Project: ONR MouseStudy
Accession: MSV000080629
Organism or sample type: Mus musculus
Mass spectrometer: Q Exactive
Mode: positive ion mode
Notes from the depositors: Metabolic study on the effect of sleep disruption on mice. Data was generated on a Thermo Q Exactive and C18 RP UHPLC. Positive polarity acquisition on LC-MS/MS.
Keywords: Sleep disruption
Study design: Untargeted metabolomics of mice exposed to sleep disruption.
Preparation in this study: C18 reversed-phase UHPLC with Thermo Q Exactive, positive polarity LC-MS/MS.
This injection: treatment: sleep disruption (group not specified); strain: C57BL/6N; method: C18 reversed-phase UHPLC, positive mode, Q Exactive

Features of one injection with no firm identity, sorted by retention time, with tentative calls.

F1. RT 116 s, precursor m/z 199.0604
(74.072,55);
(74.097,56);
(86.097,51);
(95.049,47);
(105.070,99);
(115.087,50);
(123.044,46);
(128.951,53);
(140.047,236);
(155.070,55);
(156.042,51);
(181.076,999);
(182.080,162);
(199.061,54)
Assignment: Ion formula C9H11O5+; adduct and structure open. A better scan would help confirm this. Much of the strong signal is not assigned to this ion.

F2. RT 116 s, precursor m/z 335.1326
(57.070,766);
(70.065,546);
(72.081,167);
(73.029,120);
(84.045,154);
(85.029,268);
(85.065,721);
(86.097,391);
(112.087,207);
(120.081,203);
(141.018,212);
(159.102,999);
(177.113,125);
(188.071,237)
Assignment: Neutral losses: C6H8O6 to 159.102. Fragments with one fitting formula: 159.102 C8H15O3+, 120.081 C8H10N+, 86.097 C5H12N+, 85.029 C4H5O2+, 84.045 C4H6NO+, 73.029 C3H5O2+, 72.081 C4H10N+, 70.065 C4H8N+, 57.070 C4H9+. Commonly read as 120.081 (phenylalanine immonium), 86.097 (leucine or isoleucine immonium), 84.045 (glutamate or glutamine fragment), though other structures fit. No formula scored well. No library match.

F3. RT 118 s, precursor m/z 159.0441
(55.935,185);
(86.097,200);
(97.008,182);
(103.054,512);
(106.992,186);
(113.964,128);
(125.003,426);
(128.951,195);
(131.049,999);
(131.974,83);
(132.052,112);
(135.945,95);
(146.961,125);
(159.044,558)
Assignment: Neutral losses: CO to 131.049. Fragments with one fitting formula: 103.054 C8H7+. No formula scored well. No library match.

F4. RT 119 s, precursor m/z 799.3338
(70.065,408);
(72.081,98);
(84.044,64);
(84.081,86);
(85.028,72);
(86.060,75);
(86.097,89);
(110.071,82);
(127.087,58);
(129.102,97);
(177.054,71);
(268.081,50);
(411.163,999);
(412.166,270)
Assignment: Fragments with one fitting formula: 127.087 C6H11N2O+, 86.097 C5H12N+, 86.060 C4H8NO+, 85.028 C4H5O2+, 84.081 C5H10N+, 84.044 C4H6NO+, 72.081 C4H10N+, 70.065 C4H8N+. Commonly read as 70.065 (proline immonium), though other structures fit. No formula scored well. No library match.

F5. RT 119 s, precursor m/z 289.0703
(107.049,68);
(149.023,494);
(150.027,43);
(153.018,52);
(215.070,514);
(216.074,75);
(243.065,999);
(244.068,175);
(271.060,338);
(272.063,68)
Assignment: Tentatively Dihydrokaempferol, O=C1c2c(O)cc(O)cc2OC(c2ccc(O)cc2)C1O (C15H12O6, [M+H]+). Likely class: Flavonoids.
Ranked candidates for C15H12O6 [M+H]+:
  0.59 Dihydrokaempferol, O=C1c2c(O)cc(O)cc2OC(c2ccc(O)cc2)C1O
  0.41 not listed
Fragment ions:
  107.049 C7H7O+
  149.023 C8H5O3+
  153.018 C7H5O4+
  215.070 C13H11O3+
  243.065 C14H11O4+
  271.060 C15H11O5+

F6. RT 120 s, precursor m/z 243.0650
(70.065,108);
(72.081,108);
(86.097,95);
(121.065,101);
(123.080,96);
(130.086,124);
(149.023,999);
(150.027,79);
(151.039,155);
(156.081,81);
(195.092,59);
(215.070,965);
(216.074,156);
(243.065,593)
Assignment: Neutral losses: CO to 215.070. Fragments with one fitting formula: 86.097 C5H12N+, 72.081 C4H10N+, 70.065 C4H8N+. No formula scored well. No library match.

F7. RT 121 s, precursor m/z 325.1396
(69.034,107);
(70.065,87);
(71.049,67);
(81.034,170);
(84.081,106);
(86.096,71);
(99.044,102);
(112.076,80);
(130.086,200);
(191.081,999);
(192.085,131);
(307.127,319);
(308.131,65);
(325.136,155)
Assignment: Tentatively Quinoxalinedione + 2Methyl +, Cc1cc2[nH]c(=O)c(=O)n(CC(O)C(O)C(O)CO)c2cc1C (C15H20N2O6, [M+H]+).
Ranked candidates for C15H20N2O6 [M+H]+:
  0.53 Quinoxalinedione + 2Methyl +, Cc1cc2[nH]c(=O)c(=O)n(CC(O)C(O)C(O)CO)c2cc1C
  0.47 not listed
Fragment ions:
  69.034 C4H5O+
  70.065 C4H8N+
  71.049 C4H7O+
  81.034 C5H5O+
  84.081 C5H10N+
  86.096 C5H12N+
  99.044 C5H7O2+
  112.076 C6H10NO+
  130.086 C6H12NO2+
  191.081 C10H11N2O2+
  307.127 C15H19N2O5+
  325.136 precursor

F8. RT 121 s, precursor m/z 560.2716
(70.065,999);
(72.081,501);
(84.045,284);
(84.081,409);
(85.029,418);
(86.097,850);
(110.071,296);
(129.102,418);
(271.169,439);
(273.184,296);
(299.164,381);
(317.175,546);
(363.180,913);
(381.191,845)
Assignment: Fragments with one fitting formula: 86.097 C5H12N+, 85.029 C4H5O2+, 84.081 C5H10N+, 84.045 C4H6NO+, 72.081 C4H10N+, 70.065 C4H8N+. Commonly read as 86.097 (leucine or isoleucine immonium), 84.081 (lysine or pipecolate immonium), 84.045 (glutamate or glutamine fragment), though other structures fit. No formula scored well. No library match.

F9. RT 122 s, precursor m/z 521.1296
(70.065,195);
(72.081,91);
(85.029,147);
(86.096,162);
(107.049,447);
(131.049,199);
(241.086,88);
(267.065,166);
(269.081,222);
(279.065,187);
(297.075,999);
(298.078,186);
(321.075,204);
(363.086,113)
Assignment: Fragments with one fitting formula: 86.096 C5H12N+, 85.029 C4H5O2+, 72.081 C4H10N+, 70.065 C4H8N+. Commonly read as 86.096 (leucine or isoleucine immonium), 70.065 (proline immonium), though other structures fit. Candidate ion formulas, none certain: C25H21N4O9+ 0.15. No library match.

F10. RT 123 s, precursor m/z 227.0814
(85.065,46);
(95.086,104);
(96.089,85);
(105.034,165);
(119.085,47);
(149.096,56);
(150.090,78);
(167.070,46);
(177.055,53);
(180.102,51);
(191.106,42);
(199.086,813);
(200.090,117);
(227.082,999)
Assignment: Likely formula C13H10N2O2 ([M+H]+, ion C13H11N2O2+).
Fragment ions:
  105.034 C7H5O+
  199.086 C12H11N2O+
  227.082 precursor

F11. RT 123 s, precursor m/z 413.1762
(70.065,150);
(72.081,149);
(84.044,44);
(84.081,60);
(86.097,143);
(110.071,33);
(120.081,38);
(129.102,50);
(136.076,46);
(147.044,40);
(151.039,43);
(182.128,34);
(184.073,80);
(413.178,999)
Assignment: Fragments with one fitting formula: 120.081 C8H10N+, 86.097 C5H12N+, 84.081 C5H10N+, 84.044 C4H6NO+, 72.081 C4H10N+, 70.065 C4H8N+. Commonly read as 120.081 (phenylalanine immonium), 84.081 (lysine or pipecolate immonium), 84.044 (glutamate or glutamine fragment), though other structures fit. No formula scored well. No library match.

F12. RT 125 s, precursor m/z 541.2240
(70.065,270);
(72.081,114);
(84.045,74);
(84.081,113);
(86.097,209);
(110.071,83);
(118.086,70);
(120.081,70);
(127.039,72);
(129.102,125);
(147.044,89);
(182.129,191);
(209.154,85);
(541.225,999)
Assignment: Fragments with one fitting formula: 120.081 C8H10N+, 118.086 C5H12NO2+, 86.097 C5H12N+, 84.081 C5H10N+, 84.045 C4H6NO+, 72.081 C4H10N+, 70.065 C4H8N+. Commonly read as 120.081 (phenylalanine immonium), 86.097 (leucine or isoleucine immonium), 84.081 (lysine or pipecolate immonium), though other structures fit. No formula scored well. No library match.

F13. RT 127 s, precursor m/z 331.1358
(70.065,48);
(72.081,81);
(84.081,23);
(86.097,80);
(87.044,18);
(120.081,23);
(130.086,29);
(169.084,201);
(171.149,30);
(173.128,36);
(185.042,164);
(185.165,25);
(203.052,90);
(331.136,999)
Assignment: Neutral losses: C6H10O5 to 169.084. Fragments with one fitting formula: 120.081 C8H10N+, 87.044 C4H7O2+, 86.097 C5H12N+, 84.081 C5H10N+, 72.081 C4H10N+, 70.065 C4H8N+. Commonly read as 86.097 (leucine or isoleucine immonium), 70.065 (proline immonium), though other structures fit. No formula scored well. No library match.

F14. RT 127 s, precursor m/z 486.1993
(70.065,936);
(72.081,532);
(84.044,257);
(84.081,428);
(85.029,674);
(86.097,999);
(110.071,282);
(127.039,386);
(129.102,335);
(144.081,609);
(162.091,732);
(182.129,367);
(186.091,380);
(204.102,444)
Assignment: Fragments with one fitting formula: 144.081 C10H10N+, 86.097 C5H12N+, 85.029 C4H5O2+, 84.081 C5H10N+, 84.044 C4H6NO+, 72.081 C4H10N+, 70.065 C4H8N+. Commonly read as 86.097 (leucine or isoleucine immonium), 84.081 (lysine or pipecolate immonium), 84.044 (glutamate or glutamine fragment), though other structures fit. No formula scored well. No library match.

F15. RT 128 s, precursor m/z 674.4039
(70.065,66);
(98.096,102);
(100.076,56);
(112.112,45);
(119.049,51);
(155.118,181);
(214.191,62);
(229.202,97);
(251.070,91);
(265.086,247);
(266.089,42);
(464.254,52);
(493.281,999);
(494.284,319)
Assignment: Fragments with one fitting formula: 98.096 C6H12N+, 70.065 C4H8N+. No formula scored well. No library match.

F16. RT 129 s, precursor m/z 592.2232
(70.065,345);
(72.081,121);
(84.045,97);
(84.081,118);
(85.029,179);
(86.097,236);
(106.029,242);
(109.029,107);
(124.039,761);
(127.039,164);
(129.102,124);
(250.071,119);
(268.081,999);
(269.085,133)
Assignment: Candidate ion formulas, none certain: C25H38NO15+ 0.67. Assuming C25H38NO15+: main product ions: 268.081 C12H14NO6+, 250.071 C12H12NO5+, 127.039 C6H7O3+, 109.029 C6H5O2+, 85.029 C4H5O2+. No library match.

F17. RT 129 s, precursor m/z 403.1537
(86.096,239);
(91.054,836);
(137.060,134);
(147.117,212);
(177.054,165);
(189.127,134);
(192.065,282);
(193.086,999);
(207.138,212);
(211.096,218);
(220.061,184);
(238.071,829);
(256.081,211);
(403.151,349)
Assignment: Fragments with one fitting formula: 147.117 C11H15+, 91.054 C7H7+, 86.096 C5H12N+. Commonly read as 91.054 (benzyl or tropylium), 86.096 (leucine or isoleucine immonium), though other structures fit. Candidate ion formulas, none certain: C17H27N2O7S+ 0.10. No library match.

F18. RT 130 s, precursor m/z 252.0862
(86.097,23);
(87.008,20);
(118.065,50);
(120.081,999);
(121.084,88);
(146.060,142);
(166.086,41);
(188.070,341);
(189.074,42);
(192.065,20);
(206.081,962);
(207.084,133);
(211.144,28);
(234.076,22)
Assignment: [M+H]+ of C12H13NO5, probably n-carboxyacetyl-d-phenylalanine, O=C(O)CC(=O)NC(Cc1ccccc1)C(=O)O. Likely class: Carboxylic acids and derivatives.
Ranked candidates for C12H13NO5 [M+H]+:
  0.75 n-carboxyacetyl-d-phenylalanine, O=C(O)CC(=O)NC(Cc1ccccc1)C(=O)O
  0.25 not listed
Fragment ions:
  118.065 C8H8N+
  120.081 C8H10N+ phenylalanine immonium
  146.060 C9H8NO+
  166.086 C9H12NO2+ (piece *NC(Cc1ccccc1)C(=O)O)
  188.070 C11H10NO2+
  206.081 C11H12NO3+

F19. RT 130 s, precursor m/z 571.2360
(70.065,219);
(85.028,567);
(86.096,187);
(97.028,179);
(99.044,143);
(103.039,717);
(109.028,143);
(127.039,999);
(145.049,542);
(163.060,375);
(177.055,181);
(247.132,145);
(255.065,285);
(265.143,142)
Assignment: Neutral losses: C12H20O10 to 247.132. Fragments with one fitting formula: 103.039 C4H7O3+, 86.096 C5H12N+, 85.028 C4H5O2+, 70.065 C4H8N+. Commonly read as 86.096 (leucine or isoleucine immonium), 70.065 (proline immonium), though other structures fit. No formula scored well. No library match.

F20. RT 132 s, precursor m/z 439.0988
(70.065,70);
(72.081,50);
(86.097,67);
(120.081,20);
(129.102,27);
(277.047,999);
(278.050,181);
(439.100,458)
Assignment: Likely formula C21H20O9 ([M+Na]+, ion C21H20NaO9+).
Ranked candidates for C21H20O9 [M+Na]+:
  0.17 Cc1cc(O)c2c(c1)C(=O)c1cccc(OC3OC(CO)C(O)C(O)C3O)c1C2=O
  0.09 Chrysophanein, Cc1cc(OC2OC(CO)C(O)C(O)C2O)c2c(c1)C(=O)c1cccc(O)c1C2=O
  0.04 Toringin, O=c1cc(-c2ccccc2)oc2cc(O)cc(OC3OC(CO)C(O)C(O)C3O)c12
  0.70 not listed
Fragment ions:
  277.047 C15H10NaO4+
  439.100 precursor

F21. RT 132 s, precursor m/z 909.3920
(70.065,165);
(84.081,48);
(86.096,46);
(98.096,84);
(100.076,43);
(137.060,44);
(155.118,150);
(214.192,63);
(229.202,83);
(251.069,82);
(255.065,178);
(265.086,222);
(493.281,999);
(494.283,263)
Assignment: Fragments with one fitting formula: 98.096 C6H12N+, 70.065 C4H8N+. Commonly read as 70.065 (proline immonium), though other structures fit. No formula scored well. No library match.

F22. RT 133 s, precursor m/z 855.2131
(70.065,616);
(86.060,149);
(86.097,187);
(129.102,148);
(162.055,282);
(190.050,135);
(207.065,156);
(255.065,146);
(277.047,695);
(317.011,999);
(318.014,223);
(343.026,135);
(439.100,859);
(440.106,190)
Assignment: Fragments with one fitting formula: 86.097 C5H12N+, 86.060 C4H8NO+, 70.065 C4H8N+. Commonly read as 86.097 (leucine or isoleucine immonium), 70.065 (proline immonium), though other structures fit. No formula scored well. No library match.

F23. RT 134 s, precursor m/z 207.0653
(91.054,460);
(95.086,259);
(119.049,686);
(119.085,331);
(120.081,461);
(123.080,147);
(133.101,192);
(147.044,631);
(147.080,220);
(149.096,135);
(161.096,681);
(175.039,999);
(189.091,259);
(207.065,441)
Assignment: Neutral losses: CH4O to 175.039, C2H4O2 to 147.044. Fragments with one fitting formula: 119.085 C9H11+, 91.054 C7H7+. Commonly read as 91.054 (benzyl or tropylium), though other structures fit. No formula scored well. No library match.

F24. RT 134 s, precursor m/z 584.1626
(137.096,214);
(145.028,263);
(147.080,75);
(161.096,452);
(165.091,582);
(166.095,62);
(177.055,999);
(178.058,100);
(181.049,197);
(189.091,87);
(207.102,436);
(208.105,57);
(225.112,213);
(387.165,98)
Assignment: Best ion formula, uncertain: C25H30NO15+. A better scan would help confirm this.
Fragment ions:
  137.096 C9H13O+
  145.028 C9H5O2+
  147.080 C10H11O+
  161.096 C11H13O+
  165.091 C10H13O2+
  177.055 C10H9O3+
  181.049 C9H9O4+
  189.091 C12H13O2+
  207.102 C12H15O3+
  225.112 C12H17O4+

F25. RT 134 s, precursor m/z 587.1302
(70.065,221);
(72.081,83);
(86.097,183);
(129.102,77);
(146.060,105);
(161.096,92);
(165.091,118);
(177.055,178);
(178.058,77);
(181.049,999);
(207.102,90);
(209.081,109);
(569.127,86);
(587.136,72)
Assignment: Fragments with one fitting formula: 86.097 C5H12N+, 72.081 C4H10N+, 70.065 C4H8N+. Commonly read as 86.097 (leucine or isoleucine immonium), 70.065 (proline immonium), though other structures fit. No formula scored well. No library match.

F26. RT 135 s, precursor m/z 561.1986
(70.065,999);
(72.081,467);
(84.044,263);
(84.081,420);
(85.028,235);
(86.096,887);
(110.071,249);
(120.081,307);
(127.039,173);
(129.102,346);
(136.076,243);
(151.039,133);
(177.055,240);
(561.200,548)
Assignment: Fragments with one fitting formula: 120.081 C8H10N+, 110.071 C5H8N3+, 86.096 C5H12N+, 85.028 C4H5O2+, 84.081 C5H10N+, 84.044 C4H6NO+, 72.081 C4H10N+, 70.065 C4H8N+. Commonly read as 120.081 (phenylalanine immonium), 110.071 (histidine immonium), 86.096 (leucine or isoleucine immonium), though other structures fit. No formula scored well. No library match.

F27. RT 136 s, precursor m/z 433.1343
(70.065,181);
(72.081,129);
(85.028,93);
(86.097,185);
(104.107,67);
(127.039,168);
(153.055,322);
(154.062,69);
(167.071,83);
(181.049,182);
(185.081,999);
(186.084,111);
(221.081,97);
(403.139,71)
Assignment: Fragments with one fitting formula: 104.107 C5H14NO+, 86.097 C5H12N+, 85.028 C4H5O2+, 72.081 C4H10N+, 70.065 C4H8N+. Commonly read as 86.097 (leucine or isoleucine immonium), 70.065 (proline immonium), though other structures fit. Candidate ion formulas, none certain: C19H21N4O8+ 0.11. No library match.

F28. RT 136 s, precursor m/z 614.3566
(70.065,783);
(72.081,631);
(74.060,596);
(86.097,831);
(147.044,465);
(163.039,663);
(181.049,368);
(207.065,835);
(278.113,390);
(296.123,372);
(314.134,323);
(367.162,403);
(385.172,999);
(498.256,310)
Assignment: Fragments with one fitting formula: 86.097 C5H12N+, 74.060 C3H8NO+, 72.081 C4H10N+, 70.065 C4H8N+. Commonly read as 86.097 (leucine or isoleucine immonium), 70.065 (proline immonium), though other structures fit. No formula scored well. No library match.

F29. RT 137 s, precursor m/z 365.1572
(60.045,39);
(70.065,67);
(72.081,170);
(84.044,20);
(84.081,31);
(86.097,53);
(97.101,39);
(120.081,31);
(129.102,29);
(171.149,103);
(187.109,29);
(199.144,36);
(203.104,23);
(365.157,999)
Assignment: Best ion formula, uncertain: C15H21N6O5+. This spectrum alone may not be enough to confirm it.
Fragment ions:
  60.045 C2H6NO+
  70.065 C4H8N+
  72.081 C4H10N+
  84.044 C4H6NO+
  84.081 C5H10N+
  86.097 C5H12N+
  97.101 C7H13+
  120.081 C8H10N+
  129.102 C6H13N2O+
  187.109 C11H13N3+•
  203.104 C9H11N6+
  365.157 precursor
